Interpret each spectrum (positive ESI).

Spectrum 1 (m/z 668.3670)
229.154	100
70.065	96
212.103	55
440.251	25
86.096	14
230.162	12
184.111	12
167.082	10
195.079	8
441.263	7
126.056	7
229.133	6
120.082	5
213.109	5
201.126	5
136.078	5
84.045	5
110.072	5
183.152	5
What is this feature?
Ion formula probably C29H50N9O9+. Retention time: 153 s.
Fragment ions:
70.065 = C4H8N+
84.045 = C4H6NO+
86.096 = C5H12N+
167.082 = C8H11N2O2+
184.111 = C13H14N+
195.079 = C14H11O+
212.103 = C9H14N3O3+
229.133 = C14H17N2O+
229.154 = C11H21N2O3+
230.162 = C9H20N5O2+
440.251 = C20H34N5O6+

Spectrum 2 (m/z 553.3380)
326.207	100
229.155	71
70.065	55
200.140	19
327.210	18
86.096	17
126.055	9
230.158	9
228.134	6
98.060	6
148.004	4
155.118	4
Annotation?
[M+H]+ of C26H44N6O7; a weak lead is CCC(C)C(NC(=O)C(N)CC(N)=O)C(=O)N1CCCC1C(=O)N1CCCC1C(=O)NC(CC(C)C)C(=O)O or something close to it. Class: Polypeptides. Retention time: 153 s.
Chance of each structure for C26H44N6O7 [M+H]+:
CCC(C)C(NC(=O)C(N)CC(N)=O)C(=O)N1CCCC1C(=O)N1CCCC1C(=O)NC(CC(C)C)C(=O)O 30%
CCC(C)C(NC(=O)C1CCCN1C(=O)C1CCCN1C(=O)C(NC(=O)C(N)CC(N)=O)C(C)CC)C(=O)O (in silico) 10%
something else 60%
Fragment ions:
70.065 = C4H8N+
86.096 = C5H12N+
98.060 = C5H8NO+
126.055 = C6H8NO2+
155.118 = C8H15N2O+
200.140 = C9H18N3O2+
228.134 = C10H18N3O3+
229.155 = C11H21N2O3+
326.207 = C16H28N3O4+

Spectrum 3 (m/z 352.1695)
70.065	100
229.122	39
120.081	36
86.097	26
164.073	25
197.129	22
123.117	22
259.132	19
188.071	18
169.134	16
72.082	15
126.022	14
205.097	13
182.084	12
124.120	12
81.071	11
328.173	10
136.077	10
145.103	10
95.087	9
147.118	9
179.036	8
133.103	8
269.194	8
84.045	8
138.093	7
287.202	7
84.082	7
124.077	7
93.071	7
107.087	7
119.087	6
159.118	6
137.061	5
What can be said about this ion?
Low-mass fragments fit 137.061 C8H9O2+, 123.117 C9H15+, 120.081 C8H10N+, 119.087 C9H11+, 107.087 C8H11+, 95.087 C7H11+, 93.071 C7H9+, 86.097 C5H12N+, 84.082 C5H10N+, 84.045 C4H6NO+, 81.071 C6H9+, 72.082 C4H10N+, 70.065 C4H8N+. Tentative formulas, best first: C17H26N3O3S+ (85% of fragment height). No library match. Retention time: 161 s.

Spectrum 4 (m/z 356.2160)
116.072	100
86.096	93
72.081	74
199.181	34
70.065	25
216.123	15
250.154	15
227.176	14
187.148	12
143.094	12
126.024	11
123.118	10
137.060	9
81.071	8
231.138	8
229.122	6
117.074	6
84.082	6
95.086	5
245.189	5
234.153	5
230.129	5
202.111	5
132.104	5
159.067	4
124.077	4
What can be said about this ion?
Ion C17H30N3O5+, likely [M+H]+ of C17H29N3O5; structure open. Class: Carboxylic acids and derivatives. Retention time: 163 s.
Chance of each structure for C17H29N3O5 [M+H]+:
CC(C)CC(NC=O)C(=O)NC(C(=O)N1CCCC1C(=O)O)C(C)C (in silico) 6%
CCC(C)C(NC=O)C(=O)NC(C(=O)N1CCCC1C(=O)O)C(C)C (in silico) 4%
something else 90%
Fragment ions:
70.065 = C4H8N+
72.081 = C4H10N+
81.071 = C6H9+
84.082 = C5H10N+
86.096 = C5H12N+
95.086 = C7H11+
137.060 = C8H9O2+
187.148 = C14H19+
199.181 = C11H23N2O+
216.123 = C10H18NO4+
227.176 = C12H23N2O2+
229.122 = C15H17O2+
231.138 = C15H19O2+
250.154 = C13H20N3O2+

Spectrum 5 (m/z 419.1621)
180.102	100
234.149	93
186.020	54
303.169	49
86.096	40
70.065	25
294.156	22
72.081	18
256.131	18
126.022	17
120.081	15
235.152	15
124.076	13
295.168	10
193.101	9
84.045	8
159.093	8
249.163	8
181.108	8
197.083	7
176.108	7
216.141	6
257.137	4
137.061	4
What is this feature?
Ion formula probably C19H28N2NaO5S+. This ion alone may not settle the call. Retention time: 169 s.
Fragment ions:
70.065 = C4H8N+
72.081 = C4H10N+
84.045 = C4H6NO+
86.096 = C5H12N+
120.081 = C8H10N+
124.076 = C7H10NO+
126.022 = C2H8NO3S+
137.061 = C8H9O2+
176.108 = C11H14NO+
180.102 = C10H14NO2+
197.083 = C7H17O4S+
216.141 = C11H22NOS+
234.149 = C14H20NO2+
256.131 = C14H19NNaO2+
295.168 = C18H24NaO2+

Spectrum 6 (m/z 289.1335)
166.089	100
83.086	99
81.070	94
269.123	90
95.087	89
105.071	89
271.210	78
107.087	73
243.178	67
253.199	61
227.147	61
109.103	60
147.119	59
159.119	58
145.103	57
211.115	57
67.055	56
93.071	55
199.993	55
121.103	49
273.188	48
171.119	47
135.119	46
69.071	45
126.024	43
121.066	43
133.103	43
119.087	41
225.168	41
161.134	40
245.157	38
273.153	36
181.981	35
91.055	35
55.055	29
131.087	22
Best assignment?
Low-mass fragments fit 95.087 C7H11+, 93.071 C7H9+, 91.055 C7H7+, 83.086 C6H11+, 81.070 C6H9+, 69.071 C5H9+, 67.055 C5H7+, 55.055 C4H7+. No formula scored well. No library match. Retention time: 191 s.

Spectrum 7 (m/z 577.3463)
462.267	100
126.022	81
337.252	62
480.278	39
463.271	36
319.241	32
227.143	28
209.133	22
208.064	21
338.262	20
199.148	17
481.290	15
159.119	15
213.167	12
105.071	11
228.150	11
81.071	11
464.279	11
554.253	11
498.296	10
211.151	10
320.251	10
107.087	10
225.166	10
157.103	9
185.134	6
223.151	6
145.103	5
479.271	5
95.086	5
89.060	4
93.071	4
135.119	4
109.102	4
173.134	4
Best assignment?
Low-mass fragments fit 107.087 C8H11+, 105.071 C8H9+, 81.071 C6H9+. No formula scored well. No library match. Retention time: 213 s.

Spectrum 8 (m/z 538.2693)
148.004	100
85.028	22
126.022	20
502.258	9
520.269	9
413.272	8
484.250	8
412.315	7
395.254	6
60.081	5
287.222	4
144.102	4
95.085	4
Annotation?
Low-mass fragments fit 85.028 C4H5O2+, 60.081 C3H10N+. No formula scored well. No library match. Retention time: 226 s.

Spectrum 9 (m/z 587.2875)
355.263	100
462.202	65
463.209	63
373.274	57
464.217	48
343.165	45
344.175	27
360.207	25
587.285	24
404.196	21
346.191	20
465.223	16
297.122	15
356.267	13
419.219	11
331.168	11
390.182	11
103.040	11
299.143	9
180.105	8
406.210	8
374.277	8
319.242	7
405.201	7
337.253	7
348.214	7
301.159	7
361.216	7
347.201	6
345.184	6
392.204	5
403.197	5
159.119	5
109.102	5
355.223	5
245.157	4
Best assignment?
Ion C33H39N4O6+, likely [M+H]+ of C33H38N4O6; structure open. Class: Tetrapyrroles and derivatives. Retention time: 232 s.
Chance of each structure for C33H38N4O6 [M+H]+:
C=CC1=C(C)C(Cc2[nH]c(C=c3[nH]c(=CC4=NC(=O)C(C)C4=CC)c(C)c3CCC(=O)O)c(CCC(=O)O)c2C)NC1=O 30%
something else 70%
Fragment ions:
109.102 = C8H13+
297.122 = C17H17N2O3+
299.143 = C22H19O+
301.159 = C22H21O+
319.242 = C24H31+
331.168 = C23H23O2+
337.253 = C24H33O+
343.165 = C19H23N2O4+
344.175 = C22H22N3O+
345.184 = C24H25O2+
346.191 = C22H24N3O+
347.201 = C24H27O2+
348.214 = C15H30N3O6+
355.223 = C18H31N2O5+
360.207 = C23H26N3O+
361.216 = C25H29O2+
390.182 = C23H24N3O3+
392.204 = C21H30NO6+
403.197 = C20H27N4O5+
404.196 = C24H26N3O3+
462.202 = C26H28N3O5+
463.209 = C28H31O6+
464.217 = C26H30N3O5+
587.285 = C33H39N4O6+ precursor

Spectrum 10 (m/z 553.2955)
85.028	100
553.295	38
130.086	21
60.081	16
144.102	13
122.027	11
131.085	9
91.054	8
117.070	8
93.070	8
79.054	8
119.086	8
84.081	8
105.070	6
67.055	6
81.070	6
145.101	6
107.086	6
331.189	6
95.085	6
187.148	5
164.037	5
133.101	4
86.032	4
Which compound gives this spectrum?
Low-mass fragments fit 145.101 C11H13+, 131.085 C10H11+, 119.086 C9H11+, 117.070 C9H9+, 107.086 C8H11+, 105.070 C8H9+, 95.085 C7H11+, 93.070 C7H9+, 91.054 C7H7+, 85.028 C4H5O2+, 84.081 C5H10N+, 81.070 C6H9+, 79.054 C6H7+, 67.055 C5H7+, 60.081 C3H10N+. No formula scored well. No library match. Retention time: 246 s.

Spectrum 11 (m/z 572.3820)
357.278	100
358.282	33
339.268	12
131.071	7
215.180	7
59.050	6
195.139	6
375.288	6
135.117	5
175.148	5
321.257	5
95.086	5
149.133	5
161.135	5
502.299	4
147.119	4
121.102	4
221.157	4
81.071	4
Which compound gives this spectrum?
Composition C30H54NO9+; not identified further. Much of the strong signal is not assigned to this ion. Retention time: 257 s.

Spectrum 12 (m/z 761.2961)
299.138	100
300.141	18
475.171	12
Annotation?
[M+H]+ of C39H44N4O12; a weak lead is Bilirubin glucuronide, C=CC1=C(C)C(=Cc2[nH]c(Cc3[nH]c(C=C4NC(=O)C(C)=C4C=C)c(C)c3CCC(=O)O)c(CCC(=O)OC3OC(C(=O)O)C(O)C(O)C3O)c2C)NC1=O or something close to it. Class: Tetrapyrroles and derivatives. Retention time: 278 s.
Chance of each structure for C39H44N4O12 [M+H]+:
Bilirubin glucuronide, C=CC1=C(C)C(=Cc2[nH]c(Cc3[nH]c(C=C4NC(=O)C(C)=C4C=C)c(C)c3CCC(=O)O)c(CCC(=O)OC3OC(C(=O)O)C(O)C(O)C3O)c2C)NC1=O 23%
mono(glucosyluronic acid)bilirubin, C=CC1=C(C)C(=Cc2[nH]c(Cc3[nH]c(C=C4NC(=O)C(C)=C4C=C)c(C)c3CCC(=O)OC3OC(C(=O)O)C(O)C(O)C3O)c(CCC(=O)O)c2C)NC1=O 21%
C=CC1=C(C)C(=Cc2[nH]c(Cc3[nH]c(C=C4NC(=O)C(C)=C4C=C)c(C)c3CCC(=O)O)c(CCC(=O)OC3C(O)C(O)OC(C(=O)O)C3O)c2C)NC1=O 3%
C=CC1=C(C)C(=Cc2[nH]c(Cc3[nH]c(C=C4NC(=O)C(C)=C4C=C)c(C)c3CCC(=O)O)c(CCC(=O)OC3C(O)OC(C(=O)O)C(O)C3O)c2C)NC1=O 3%
something else 50%
Fragment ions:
299.138 = C17H19N2O3+
475.171 = C23H27N2O9+

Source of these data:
Organism: Mus musculus
Acquired on: Q-Exactive
Preparation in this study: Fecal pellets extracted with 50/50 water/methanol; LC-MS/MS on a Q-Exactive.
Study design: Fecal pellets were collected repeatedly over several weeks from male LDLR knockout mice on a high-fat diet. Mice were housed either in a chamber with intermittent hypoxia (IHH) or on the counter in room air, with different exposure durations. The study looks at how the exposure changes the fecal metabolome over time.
Run details: extract: 50/50 water/methanol; material: feces; latitude and longitude as deposited: 32.84 N, 117.26 W; dose: 8 weeks; cage: 1; time: collection 6; medium: high-fat diet; genotype: LDLR knockout; setting: In chamber; treatment: intermittent hypoxia (IHH)
Data set: Mouse Fecal Metabolites
